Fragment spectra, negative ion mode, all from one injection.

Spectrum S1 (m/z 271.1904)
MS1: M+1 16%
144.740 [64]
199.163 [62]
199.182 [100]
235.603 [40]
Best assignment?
Best ion formula, uncertain: C15H27O4-. A better scan would help confirm this. Much of the strong signal is not assigned to this ion. RT 105 s. CE 20.

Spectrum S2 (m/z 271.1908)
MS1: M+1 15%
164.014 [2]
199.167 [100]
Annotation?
The ion is C15H27O4-. A better scan would help confirm this. Much of the strong signal is not assigned to this ion. RT 105 s. CE 20.

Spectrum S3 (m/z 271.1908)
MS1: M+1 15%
199.170 [100] = C12H23O2-
199.192 [15]
200.169 [59]
Identity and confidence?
Likely formula C15H28O4 ([M-H]-, ion C15H27O4-). A better scan would help confirm this. Estimated probability 0.84. RT 106 s. CE 20.

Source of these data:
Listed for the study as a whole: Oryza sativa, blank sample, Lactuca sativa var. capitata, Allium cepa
Acquired on: Waters Xevo G2 Q-Tof
Sample metadata: cultivar: Berkeley; organism: Lactuca sativa var. capitata; growth med: soil (promix and vermiculite); tissue: leaf, stem
Project: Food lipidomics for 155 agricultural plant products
